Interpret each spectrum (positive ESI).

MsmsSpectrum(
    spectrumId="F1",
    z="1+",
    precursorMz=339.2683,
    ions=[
    (67.055,52,"C5H7+"),
    (79.055,55,"C6H7+"),
    (81.071,79,"C6H9+"),
    (91.055,68,"C7H7+"),
    (93.071,58,"C7H9+"),
    (95.086,41,"C7H11+"),
    (105.070,73,"C8H9+"),
    (107.086,42,"C8H11+"),
    (119.086,38,"C9H11+"),
    (131.086,31,"C10H11+"),
    (145.102,29,"C11H13+"),
    (159.117,30,"C12H15+"),
    (321.258,100),
    (339.268,97,"C24H35O+ (precursor)")
]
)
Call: The ion is C24H35O+. RT 5.3 min. Energy setting: 60.

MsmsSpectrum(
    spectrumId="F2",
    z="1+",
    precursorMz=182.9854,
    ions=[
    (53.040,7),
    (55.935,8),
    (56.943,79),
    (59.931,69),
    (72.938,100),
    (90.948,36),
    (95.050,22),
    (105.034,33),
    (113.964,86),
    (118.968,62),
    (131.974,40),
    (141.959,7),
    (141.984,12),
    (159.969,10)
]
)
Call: Likely inorganic or metal-containing ion. RT 5.3 min. Energy setting: 60.

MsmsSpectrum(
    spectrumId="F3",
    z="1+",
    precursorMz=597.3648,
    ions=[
    (55.055,13,"C4H7+"),
    (83.086,5,"C6H11+"),
    (106.066,4,"C7H8N+"),
    (110.097,6,"C7H12N+"),
    (120.081,33,"C8H10N+"),
    (121.089,30,"C8H11N+•"),
    (138.091,12,"C8H12NO+"),
    (180.102,100,"C10H14NO2+")
]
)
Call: [M+H]+ of C33H48N4O6, probably Stercobilinogen, CCC1C(=O)NC(Cc2[nH]c(Cc3[nH]c(CC4NC(=O)C(C)C4CC)c(C)c3CCC(=O)O)c(CCC(=O)O)c2C)C1C. Another ion of the same compound would help confirm this. RT 5.4 min. Energy setting: 60.

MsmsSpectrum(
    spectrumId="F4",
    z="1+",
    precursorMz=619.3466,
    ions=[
    (148.073,12),
    (202.084,65,"C7H12N3O4+"),
    (315.168,100,"C13H23N4O5+"),
    (327.170,14,"C17H24N2NaO3+")
]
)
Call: [M+Na]+ of C33H48N4O6, probably Stercobilinogen, CCC1C(=O)NC(Cc2[nH]c(Cc3[nH]c(CC4NC(=O)C(C)C4CC)c(C)c3CCC(=O)O)c(CCC(=O)O)c2C)C1C. RT 5.4 min. Energy setting: 60.
Candidates for C33H48N4O6 [M+Na]+, with the chance of each: Stercobilinogen, CCC1C(=O)NC(Cc2[nH]c(Cc3[nH]c(CC4NC(=O)C(C)C4CC)c(C)c3CCC(=O)O)c(CCC(=O)O)c2C)C1C 77% | none of these 23%

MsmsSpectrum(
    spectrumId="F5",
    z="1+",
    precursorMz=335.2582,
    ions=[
    (55.055,41,"C4H7+"),
    (67.055,71,"C5H7+"),
    (79.055,76,"C6H7+"),
    (81.071,77,"C6H9+"),
    (91.055,100,"C7H7+"),
    (93.071,74,"C7H9+"),
    (95.086,44,"C7H11+"),
    (105.070,82,"C8H9+"),
    (107.086,73,"C8H11+"),
    (109.102,38,"C8H13+"),
    (119.086,43,"C9H11+"),
    (147.117,44,"C11H15+"),
    (281.226,34),
    (299.238,43,"C21H31O+")
]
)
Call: Tentatively the lipid MG 18:3 (C21H36O4, [M+H-H2O]+). RT 5.4 min. Energy setting: 60.

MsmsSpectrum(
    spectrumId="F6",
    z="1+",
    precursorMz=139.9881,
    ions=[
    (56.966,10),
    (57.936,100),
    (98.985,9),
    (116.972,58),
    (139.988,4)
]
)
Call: Likely inorganic or metal-containing ion. RT 5.4 min. Energy setting: 60.

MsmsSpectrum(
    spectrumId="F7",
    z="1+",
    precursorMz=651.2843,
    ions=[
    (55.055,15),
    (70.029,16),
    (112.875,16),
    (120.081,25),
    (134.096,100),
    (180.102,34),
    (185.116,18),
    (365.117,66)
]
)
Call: Low-mass fragments fit 120.081 C8H10N+, 70.029 C3H4NO+. Commonly read as 120.081 (phenylalanine immonium), though other structures fit. No formula scored well. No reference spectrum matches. RT 5.4 min. Energy setting: 60.

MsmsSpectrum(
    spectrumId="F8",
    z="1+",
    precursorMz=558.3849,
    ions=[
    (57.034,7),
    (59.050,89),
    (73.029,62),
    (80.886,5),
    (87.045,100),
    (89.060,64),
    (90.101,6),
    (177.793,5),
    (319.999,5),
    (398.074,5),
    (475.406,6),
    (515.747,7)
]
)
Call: Low-mass fragments fit 89.060 C4H9O2+, 87.045 C4H7O2+, 73.029 C3H5O2+. Commonly read as 89.060 (polyethylene glycol unit), though other structures fit. No formula scored well. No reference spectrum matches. RT 5.5 min. Energy setting: 60.

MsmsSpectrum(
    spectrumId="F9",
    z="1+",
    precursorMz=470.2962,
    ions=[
    (57.034,5,"C3H5O+"),
    (59.050,73,"C3H7O+"),
    (73.029,76,"C3H5O2+"),
    (87.045,100,"C4H7O2+"),
    (89.060,7,"C4H9O2+"),
    (447.241,5)
]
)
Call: Tentative composition C21H44NO10+. RT 5.6 min. Energy setting: 60.

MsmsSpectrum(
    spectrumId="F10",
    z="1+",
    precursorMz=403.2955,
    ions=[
    (55.055,29,"C4H7+"),
    (67.055,100,"C5H7+"),
    (72.082,25,"C4H10N+"),
    (79.055,46,"C6H7+"),
    (81.071,62,"C6H9+"),
    (91.055,73,"C7H7+"),
    (93.071,20,"C7H9+"),
    (105.070,48,"C8H9+"),
    (114.092,37,"C6H12NO+"),
    (119.086,22,"C9H11+"),
    (128.063,27,"C10H8+•"),
    (129.070,27,"C10H9+"),
    (147.080,33,"C10H11O+"),
    (175.075,21,"C11H11O2+")
]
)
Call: Tentative composition C24H39N2O3+. Another ion of the same compound would help confirm this. RT 5.6 min. Energy setting: 60.

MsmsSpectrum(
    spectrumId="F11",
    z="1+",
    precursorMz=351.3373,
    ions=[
    (55.055,17,"C4H7+"),
    (67.055,28,"C5H7+"),
    (69.071,8,"C5H9+"),
    (72.082,100,"C4H10N+"),
    (79.055,5,"C6H7+"),
    (81.071,20,"C6H9+"),
    (91.055,10,"C7H7+"),
    (95.086,12,"C7H11+"),
    (334.311,40),
    (351.337,11,"C22H43N2O+ (precursor)")
]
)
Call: Tentatively the lipid FA 18:2 amide of putrescine (C22H42N2O, [M+H]+). RT 5.6 min. Energy setting: 60.

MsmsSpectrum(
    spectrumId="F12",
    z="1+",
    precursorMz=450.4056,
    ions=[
    (55.055,6,"C4H7+"),
    (58.066,6,"C3H8N+"),
    (67.055,17,"C5H7+"),
    (69.071,4,"C5H9+"),
    (72.045,7,"C3H6NO+"),
    (72.082,15,"C4H10N+"),
    (81.071,7,"C6H9+"),
    (100.076,100,"C5H10NO+"),
    (334.310,7),
    (450.406,44,"C27H52N3O2+ (precursor)")
]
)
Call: C27H52N3O2+; most likely C27H51N3O2 as [M+H]+. No structure assigned. RT 5.6 min. Energy setting: 60.
Candidates for C27H51N3O2 [M+H]+, with the chance of each: CCCCCC=CCC=CCCCCCCCC(=O)NCCCCNCCCNC(C)=O (in silico) 17% | none of these 83%

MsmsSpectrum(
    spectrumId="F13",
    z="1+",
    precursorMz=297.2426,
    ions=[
    (55.055,65,"C4H7+"),
    (67.055,100,"C5H7+"),
    (69.071,55,"C5H9+"),
    (79.055,58,"C6H7+"),
    (81.071,88,"C6H9+"),
    (91.055,32,"C7H7+"),
    (93.070,48,"C7H9+"),
    (95.086,63,"C7H11+"),
    (105.070,14,"C8H9+"),
    (107.086,16,"C8H11+"),
    (109.102,20,"C8H13+"),
    (121.102,18,"C9H13+"),
    (261.222,25,"C18H29O+"),
    (279.231,31)
]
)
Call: Tentatively the lipid FA 18:2;O (C18H32O3, [M+H]+). RT 5.6 min. Energy setting: 60.

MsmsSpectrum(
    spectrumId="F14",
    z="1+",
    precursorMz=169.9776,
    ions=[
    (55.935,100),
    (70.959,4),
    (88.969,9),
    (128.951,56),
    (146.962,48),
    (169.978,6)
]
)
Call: Likely inorganic or metal-containing ion. RT 5.7 min. Energy setting: 60.

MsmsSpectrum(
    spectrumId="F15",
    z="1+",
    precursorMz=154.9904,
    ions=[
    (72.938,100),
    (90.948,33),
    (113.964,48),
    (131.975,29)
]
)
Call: Likely inorganic or metal-containing ion. RT 5.7 min. Energy setting: 60.

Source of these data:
MS platform: Thermo Q Exactive Orbitrap
Run type: pooled QC
Run details: duration: 2 weeks; material: Feces; chromatography: Reversed phase; ACQUITY UPLC HSS T3 (100 x 2.1mm, 1.8um)
Data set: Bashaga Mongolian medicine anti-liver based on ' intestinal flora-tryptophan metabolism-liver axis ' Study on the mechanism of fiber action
